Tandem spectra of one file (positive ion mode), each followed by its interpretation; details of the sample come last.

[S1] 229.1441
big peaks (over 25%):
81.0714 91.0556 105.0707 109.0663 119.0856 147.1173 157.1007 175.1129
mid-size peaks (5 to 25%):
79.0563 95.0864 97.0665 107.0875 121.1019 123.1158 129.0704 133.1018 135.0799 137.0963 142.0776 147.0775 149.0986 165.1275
Peaks explained: 175.1129 C12H15O+, 147.1173 C11H15+, 119.0856 C9H11+, 105.0707 C8H9+. Probably FA 12:2;O2, C12H20O4, as [M+H]+. (p = 0.73). Observed at 4.3 min.

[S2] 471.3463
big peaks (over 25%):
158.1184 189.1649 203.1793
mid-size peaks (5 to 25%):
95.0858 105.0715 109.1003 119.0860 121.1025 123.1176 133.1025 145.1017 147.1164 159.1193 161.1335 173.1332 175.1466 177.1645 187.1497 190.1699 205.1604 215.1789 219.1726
Peaks explained: 189.1649 C14H21+, 161.1335 C12H17+, 121.1025 C9H13+, 119.0860 C9H11+. Ion C30H47O4+, likely [M+H]+ of C30H46O4; structure open. Class: Prenol lipids. (p = 0.93). Observed at 4.7 min.

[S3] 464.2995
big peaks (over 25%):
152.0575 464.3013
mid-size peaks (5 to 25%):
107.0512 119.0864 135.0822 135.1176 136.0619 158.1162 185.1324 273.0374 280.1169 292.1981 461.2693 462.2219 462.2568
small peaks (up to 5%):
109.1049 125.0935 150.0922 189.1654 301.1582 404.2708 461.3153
By mass alone: 135.1176 C10H15+, 135.0822 C9H11O+, 119.0864 C9H11+. Observed at 4.3 min.

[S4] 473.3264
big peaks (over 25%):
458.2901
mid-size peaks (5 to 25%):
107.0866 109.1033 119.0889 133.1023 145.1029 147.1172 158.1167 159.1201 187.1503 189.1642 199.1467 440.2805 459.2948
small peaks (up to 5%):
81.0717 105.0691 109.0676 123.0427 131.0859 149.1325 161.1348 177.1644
By mass alone: 147.1172 C11H15+, 145.1029 C11H13+, 133.1023 C10H13+, 107.0866 C8H11+. Observed at 4.7 min.

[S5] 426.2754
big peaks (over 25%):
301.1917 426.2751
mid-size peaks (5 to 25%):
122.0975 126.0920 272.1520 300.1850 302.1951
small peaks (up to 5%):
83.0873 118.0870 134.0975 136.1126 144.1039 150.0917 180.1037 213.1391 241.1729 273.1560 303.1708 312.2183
Fragment formulas: 301.1917 C18H25N2O2+, 126.0920 C7H12NO+, 122.0975 C8H12N+. Ion formula probably C25H36N3O3+. (p = 0.69). Observed at 4.5 min.

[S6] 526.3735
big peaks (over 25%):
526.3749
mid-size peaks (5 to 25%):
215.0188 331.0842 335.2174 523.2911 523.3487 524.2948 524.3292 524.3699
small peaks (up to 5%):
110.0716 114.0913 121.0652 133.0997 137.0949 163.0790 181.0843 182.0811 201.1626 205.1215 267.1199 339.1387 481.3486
By mass alone: 110.0716 C5H8N3+. Possible markers: 110.0716 (histidine immonium). Observed at 4.6 min.

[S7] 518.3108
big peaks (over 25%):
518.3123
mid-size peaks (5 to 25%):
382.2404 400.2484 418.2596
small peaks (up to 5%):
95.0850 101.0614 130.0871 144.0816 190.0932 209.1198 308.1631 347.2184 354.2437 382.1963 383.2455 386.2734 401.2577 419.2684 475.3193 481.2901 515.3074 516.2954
Fragments: 401.2577 C21H37O7+, 383.2455 C21H35O6+, 382.2404 C24H32NO3+. Ion formula probably C27H45NNaO7+. (p = 0.57). Observed at 4.6 min.

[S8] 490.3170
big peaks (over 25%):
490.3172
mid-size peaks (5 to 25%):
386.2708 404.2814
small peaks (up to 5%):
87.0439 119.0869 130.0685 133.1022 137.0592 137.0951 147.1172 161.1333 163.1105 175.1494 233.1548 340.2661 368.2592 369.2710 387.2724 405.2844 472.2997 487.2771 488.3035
Ion formula probably C28H44NO6+. A better scan would help confirm this. (p = 0.79). Observed at 4.8 min.

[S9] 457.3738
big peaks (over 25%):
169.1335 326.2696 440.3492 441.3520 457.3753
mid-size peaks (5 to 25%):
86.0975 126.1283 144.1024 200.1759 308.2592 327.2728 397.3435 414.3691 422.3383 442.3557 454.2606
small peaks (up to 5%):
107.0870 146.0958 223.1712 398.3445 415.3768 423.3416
Candidate ion formulas, none certain: C24H49N4O4+, score 0.66. Top candidate: [M+H]+ of C24H48N4O4. Under C24H49N4O4+: fragments: 440.3492 C24H46N3O4+, 144.1024 C7H14NO2+. Precursor loses NH3 to 440.3492, H2O + NH3 to 422.3383, HNCO to 414.3691. Observed at 4.5 min.

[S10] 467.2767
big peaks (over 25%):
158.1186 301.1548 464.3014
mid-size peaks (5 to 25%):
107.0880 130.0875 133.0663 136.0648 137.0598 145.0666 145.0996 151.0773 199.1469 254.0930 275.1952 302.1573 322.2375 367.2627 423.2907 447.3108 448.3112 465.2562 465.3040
By mass alone: 130.0875 C6H12NO2+. Observed at 4.6 min.

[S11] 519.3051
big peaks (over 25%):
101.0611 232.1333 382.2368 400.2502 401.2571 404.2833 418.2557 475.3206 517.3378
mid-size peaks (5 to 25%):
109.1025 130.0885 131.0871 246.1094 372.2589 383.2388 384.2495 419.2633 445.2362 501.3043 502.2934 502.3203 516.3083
By mass alone: 131.0871 C10H11+, 109.1025 C8H13+, 101.0611 C5H9O2+. Observed at 4.6 min.

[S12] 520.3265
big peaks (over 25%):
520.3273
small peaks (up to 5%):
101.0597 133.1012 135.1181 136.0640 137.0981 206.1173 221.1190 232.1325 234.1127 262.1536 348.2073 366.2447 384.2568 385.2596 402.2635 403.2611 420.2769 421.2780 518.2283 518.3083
By mass alone: 135.1181 C10H15+, 133.1012 C10H13+. Observed at 4.4 min.

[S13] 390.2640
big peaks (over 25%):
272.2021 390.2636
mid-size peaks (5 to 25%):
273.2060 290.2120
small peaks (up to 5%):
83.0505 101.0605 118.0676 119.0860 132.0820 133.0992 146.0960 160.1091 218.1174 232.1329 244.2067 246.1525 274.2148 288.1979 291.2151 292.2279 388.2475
Peaks explained: 290.2120 C18H28NO2+, 272.2021 C18H26NO+. Ion C23H36NO4+, likely [M+H]+ of C23H35NO4; structure open. (p = 0.79). Observed at 4.5 min.

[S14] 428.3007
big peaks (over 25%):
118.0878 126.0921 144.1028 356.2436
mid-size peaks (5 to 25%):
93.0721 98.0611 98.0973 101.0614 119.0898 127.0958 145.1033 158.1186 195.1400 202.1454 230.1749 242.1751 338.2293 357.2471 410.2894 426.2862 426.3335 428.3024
Fragments: 144.1028 C7H14NO2+, 118.0878 C5H12NO2+. Ion formula probably C23H42NO6+. (p = 0.70). Observed at 4.3 min.

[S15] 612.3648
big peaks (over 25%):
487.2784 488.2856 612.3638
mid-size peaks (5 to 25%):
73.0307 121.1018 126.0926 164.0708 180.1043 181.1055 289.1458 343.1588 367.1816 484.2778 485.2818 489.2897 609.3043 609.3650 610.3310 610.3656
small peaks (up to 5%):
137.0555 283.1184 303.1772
By mass alone: 126.0926 C7H12NO+, 121.1018 C9H13+. Observed at 4.6 min.

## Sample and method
Species: Ceratotherium simum simum
Mass spectrometer: maXis
Preparation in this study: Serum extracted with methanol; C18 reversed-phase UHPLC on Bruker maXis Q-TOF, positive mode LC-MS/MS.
Extract: methanol
Material: serum
Dataset: SD Zoo - Rhino serum - 2020
Accession: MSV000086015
